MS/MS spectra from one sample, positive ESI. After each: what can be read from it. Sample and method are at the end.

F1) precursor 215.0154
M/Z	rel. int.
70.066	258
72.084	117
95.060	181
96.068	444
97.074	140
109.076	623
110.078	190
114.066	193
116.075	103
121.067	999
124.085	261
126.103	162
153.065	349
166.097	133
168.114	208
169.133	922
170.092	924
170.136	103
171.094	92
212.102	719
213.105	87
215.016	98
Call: No confident match or formula. Eluted at 0.3 min.

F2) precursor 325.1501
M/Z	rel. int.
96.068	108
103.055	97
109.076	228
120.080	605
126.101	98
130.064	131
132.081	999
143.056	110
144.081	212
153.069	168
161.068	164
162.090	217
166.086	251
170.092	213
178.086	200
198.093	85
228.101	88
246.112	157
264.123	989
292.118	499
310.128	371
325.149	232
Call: Candidate ion formulas, none certain: C14H21N4O5+, score 0.41. Fragments with one fitting formula: 144.081 C10H10N+, 132.081 C9H10N+, 120.080 C8H10N+, 109.076 C6H9N2+, 103.055 C8H7+. Possible markers: 120.080 (phenylalanine immonium). Eluted at 0.5 min.

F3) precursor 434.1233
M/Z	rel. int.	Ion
76.022	246	C2H6NS+
84.045	109	C4H6NO+
116.017	173	C4H6NOS+
127.039	969	C6H7O3+
128.042	83
130.050	201	C5H8NO3+
137.046	440
142.032	208	C6H8NOS+
144.010	259	C5H6NO2S+
145.016	42
162.022	999	C5H8NO3S+
163.024	90
170.026	94	C7H8NO2S+
179.047	896
180.053	69
187.053	146
215.047	47	C8H11N2O3S+
233.059	738
234.063	78
245.058	106	C9H13N2O4S+
308.089	185
359.094	46
Call: Likely formula C16H23N3O9S ([M+H]+, ion C16H24N3O9S+). Likely class: Carboxylic acids and derivatives. Eluted at 0.6 min.

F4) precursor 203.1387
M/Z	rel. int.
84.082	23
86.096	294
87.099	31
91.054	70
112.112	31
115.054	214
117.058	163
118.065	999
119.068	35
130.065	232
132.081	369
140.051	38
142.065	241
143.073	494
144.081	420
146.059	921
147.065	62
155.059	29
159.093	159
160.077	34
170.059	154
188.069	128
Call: [M+H]+ of C9H18N2O3; a weak lead is Ala-Leu, CC(C)CC(NC(=O)C(C)N)C(=O)O or something close to it. Some main peaks are unassigned, so the spectrum may be mixed. Eluted at 0.9 min.

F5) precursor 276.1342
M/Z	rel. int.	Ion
117.055	23
118.066	97	C8H8N+
119.067	28
130.065	65	C9H8N+
132.080	159	C9H10N+
133.082	22
142.063	44
143.071	69
144.046	18
144.080	219	C10H10N+
145.083	22
146.060	886	C9H8NO+
147.062	71
159.091	380	C10H11N2+
160.091	49
170.060	90	C11H8NO+
171.095	19
183.091	48	C12H11N2+ (C2H7NO3 lost)
188.070	999	C11H10NO2+ (C3H8N2O lost)
189.071	95
201.101	34
205.095	33
Call: Likely Alanyl-tryptophan, CC(N)C(=O)NC(Cc1c[nH]c2ccccc12)C(=O)O or a close isomer (C14H17N3O3, [M+H]+). Likely class: Carboxylic acids and derivatives. Eluted at 2.2 min.
Candidates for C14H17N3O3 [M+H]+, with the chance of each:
Alanyl-tryptophan, CC(N)C(=O)NC(Cc1c[nH]c2ccccc12)C(=O)O 0.71
not listed 0.29

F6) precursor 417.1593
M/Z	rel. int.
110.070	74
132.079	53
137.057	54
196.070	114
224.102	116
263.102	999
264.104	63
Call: Candidate ion formulas, none certain: C20H25N4O4S+, score 0.35. Eluted at 3.1 min.

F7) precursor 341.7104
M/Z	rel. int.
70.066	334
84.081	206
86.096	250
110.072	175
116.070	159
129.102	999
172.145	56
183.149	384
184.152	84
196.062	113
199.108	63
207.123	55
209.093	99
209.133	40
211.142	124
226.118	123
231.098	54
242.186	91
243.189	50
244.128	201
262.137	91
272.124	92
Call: Fragments with one fitting formula: 116.070 C5H10NO2+, 86.096 C5H12N+, 84.081 C5H10N+, 70.066 C4H8N+. Possible markers: 86.096 (leucine or isoleucine immonium), 84.081 (lysine or pipecolate immonium), 70.066 (proline immonium). Eluted at 3.3 min.

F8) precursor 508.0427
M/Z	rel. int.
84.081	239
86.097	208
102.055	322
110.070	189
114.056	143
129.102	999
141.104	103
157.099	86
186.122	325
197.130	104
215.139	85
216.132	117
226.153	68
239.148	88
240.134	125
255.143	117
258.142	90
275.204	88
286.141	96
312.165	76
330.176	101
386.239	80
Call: Fragments with one fitting formula: 114.056 C5H8NO2+, 102.055 C4H8NO2+, 86.097 C5H12N+, 84.081 C5H10N+. Possible markers: 86.097 (leucine or isoleucine immonium), 84.081 (lysine or pipecolate immonium). Eluted at 3.4 min.

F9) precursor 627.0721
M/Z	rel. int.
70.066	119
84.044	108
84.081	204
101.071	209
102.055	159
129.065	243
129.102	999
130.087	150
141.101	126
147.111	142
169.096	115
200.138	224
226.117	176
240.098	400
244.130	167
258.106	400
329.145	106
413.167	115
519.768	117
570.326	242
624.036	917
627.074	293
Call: Fragments with one fitting formula: 147.111 C6H15N2O2+, 130.087 C6H12NO2+, 102.055 C4H8NO2+, 101.071 C4H9N2O+, 84.081 C5H10N+, 84.044 C4H6NO+, 70.066 C4H8N+. Possible markers: 84.081 (lysine or pipecolate immonium). Eluted at 3.7 min.

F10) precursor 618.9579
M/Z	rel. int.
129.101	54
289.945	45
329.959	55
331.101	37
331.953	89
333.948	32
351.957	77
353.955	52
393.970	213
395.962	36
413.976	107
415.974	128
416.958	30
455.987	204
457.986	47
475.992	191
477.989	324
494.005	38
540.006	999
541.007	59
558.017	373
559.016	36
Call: Reads as inorganic or metal-containing ion. Eluted at 3.7 min.

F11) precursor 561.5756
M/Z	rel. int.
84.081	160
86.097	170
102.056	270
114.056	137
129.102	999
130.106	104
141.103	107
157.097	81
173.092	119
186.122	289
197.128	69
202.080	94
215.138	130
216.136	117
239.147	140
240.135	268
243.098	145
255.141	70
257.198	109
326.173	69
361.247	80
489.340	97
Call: Fragments with one fitting formula: 141.103 C7H13N2O+, 114.056 C5H8NO2+, 102.056 C4H8NO2+, 86.097 C5H12N+, 84.081 C5H10N+. Possible markers: 86.097 (leucine or isoleucine immonium), 84.081 (lysine or pipecolate immonium). Eluted at 3.8 min.

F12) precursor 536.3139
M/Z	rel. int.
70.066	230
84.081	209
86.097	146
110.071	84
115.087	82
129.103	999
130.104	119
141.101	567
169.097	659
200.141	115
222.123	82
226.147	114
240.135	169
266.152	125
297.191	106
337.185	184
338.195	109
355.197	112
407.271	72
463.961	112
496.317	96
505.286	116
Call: Fragments with one fitting formula: 115.087 C5H11N2O+, 86.097 C5H12N+, 84.081 C5H10N+, 70.066 C4H8N+. Possible markers: 84.081 (lysine or pipecolate immonium), 70.066 (proline immonium). Eluted at 3.8 min.

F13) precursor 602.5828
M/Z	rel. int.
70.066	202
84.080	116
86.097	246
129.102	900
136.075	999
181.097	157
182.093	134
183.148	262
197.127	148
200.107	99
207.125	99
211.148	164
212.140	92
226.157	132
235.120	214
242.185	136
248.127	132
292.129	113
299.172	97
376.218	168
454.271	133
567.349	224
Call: Fragments with one fitting formula: 86.097 C5H12N+, 84.080 C5H10N+, 70.066 C4H8N+. Possible markers: 86.097 (leucine or isoleucine immonium), 70.066 (proline immonium). Eluted at 3.9 min.

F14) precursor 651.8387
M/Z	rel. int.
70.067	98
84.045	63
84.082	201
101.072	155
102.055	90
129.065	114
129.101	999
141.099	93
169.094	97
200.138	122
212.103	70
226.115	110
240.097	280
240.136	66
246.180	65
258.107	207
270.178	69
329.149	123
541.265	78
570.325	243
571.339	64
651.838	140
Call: Fragments with one fitting formula: 102.055 C4H8NO2+, 101.072 C4H9N2O+, 84.082 C5H10N+, 84.045 C4H6NO+. Possible markers: 84.082 (lysine or pipecolate immonium). Eluted at 3.9 min.

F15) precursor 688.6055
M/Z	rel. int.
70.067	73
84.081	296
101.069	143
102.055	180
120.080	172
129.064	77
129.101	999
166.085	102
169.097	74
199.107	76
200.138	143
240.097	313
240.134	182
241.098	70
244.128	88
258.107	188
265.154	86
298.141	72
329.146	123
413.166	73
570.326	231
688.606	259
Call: Fragments with one fitting formula: 102.055 C4H8NO2+, 84.081 C5H10N+. Possible markers: 84.081 (lysine or pipecolate immonium). Eluted at 4.3 min.

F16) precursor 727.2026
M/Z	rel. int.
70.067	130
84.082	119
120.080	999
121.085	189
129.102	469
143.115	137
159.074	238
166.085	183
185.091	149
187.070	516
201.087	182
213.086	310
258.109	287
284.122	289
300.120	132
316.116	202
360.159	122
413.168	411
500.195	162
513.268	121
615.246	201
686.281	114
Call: Fragments with one fitting formula: 120.080 C8H10N+, 84.082 C5H10N+. Possible markers: 120.080 (phenylalanine immonium). Eluted at 4.3 min.

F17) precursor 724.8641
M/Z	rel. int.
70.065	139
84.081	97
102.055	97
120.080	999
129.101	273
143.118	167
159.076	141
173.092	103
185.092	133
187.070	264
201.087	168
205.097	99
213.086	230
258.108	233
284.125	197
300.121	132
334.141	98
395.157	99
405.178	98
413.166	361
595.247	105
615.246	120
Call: Fragments with one fitting formula: 102.055 C4H8NO2+, 84.081 C5H10N+, 70.065 C4H8N+. Eluted at 4.4 min.

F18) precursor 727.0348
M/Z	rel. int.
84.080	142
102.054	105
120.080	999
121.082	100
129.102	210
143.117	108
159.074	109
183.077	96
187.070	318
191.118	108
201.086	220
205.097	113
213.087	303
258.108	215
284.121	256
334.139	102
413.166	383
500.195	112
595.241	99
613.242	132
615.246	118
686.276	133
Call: Fragments with one fitting formula: 120.080 C8H10N+, 102.054 C4H8NO2+, 84.080 C5H10N+. Possible markers: 120.080 (phenylalanine immonium). Eluted at 4.4 min.

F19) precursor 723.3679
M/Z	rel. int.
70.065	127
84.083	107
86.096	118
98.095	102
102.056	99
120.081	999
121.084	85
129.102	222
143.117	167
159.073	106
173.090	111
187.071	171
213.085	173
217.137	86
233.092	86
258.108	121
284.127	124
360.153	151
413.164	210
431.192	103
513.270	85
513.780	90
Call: Fragments with one fitting formula: 120.081 C8H10N+, 98.095 C6H12N+, 86.096 C5H12N+, 70.065 C4H8N+. Possible markers: 120.081 (phenylalanine immonium). Eluted at 4.4 min.

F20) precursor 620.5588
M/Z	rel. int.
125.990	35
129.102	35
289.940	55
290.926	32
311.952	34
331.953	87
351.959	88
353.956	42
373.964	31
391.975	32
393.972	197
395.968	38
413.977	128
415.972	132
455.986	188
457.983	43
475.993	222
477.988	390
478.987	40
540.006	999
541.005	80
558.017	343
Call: Reads as inorganic or metal-containing ion. Eluted at 4.6 min.

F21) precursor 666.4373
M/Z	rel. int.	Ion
184.073	999	C5H15NO4P+
185.075	104
622.029	59
666.428	165	C33H65NO10P+ precursor
Call: A weak lead: PC 25:1;O2, C33H64NO10P, [M+H]+. Eluted at 7.6 min.

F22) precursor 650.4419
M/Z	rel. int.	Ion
184.073	999	C5H15NO4P+
185.078	141
650.438	120	C33H65NO9P+ precursor
Call: Probably PS O-27:1, C33H64NO9P, as [M+H]+. Eluted at 8.0 min.

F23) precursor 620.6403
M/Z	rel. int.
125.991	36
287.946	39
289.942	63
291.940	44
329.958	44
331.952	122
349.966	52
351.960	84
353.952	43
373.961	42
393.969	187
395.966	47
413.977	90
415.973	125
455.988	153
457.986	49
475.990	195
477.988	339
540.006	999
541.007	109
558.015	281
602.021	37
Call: Reads as inorganic or metal-containing ion. A better scan would help confirm this. Eluted at 10.5 min.

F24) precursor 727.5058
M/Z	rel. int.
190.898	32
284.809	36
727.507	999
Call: Ion formula probably C39H75NaO8P+. What was isolated is the M+2 isotope of that ion. Eluted at 11.0 min.

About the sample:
Source given for the study: food metagenome
Mass spectrometer: maXis
Food category: food_source_complex
Extract: ethanol-water (19:1)
Setting: solid material, frozen
Material: Turkey_light_meat_cooked_NS_as_to_skin_eaten
Method: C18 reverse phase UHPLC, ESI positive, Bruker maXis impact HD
Study: GFOP - Food - Beverage - Data set 1
Tags: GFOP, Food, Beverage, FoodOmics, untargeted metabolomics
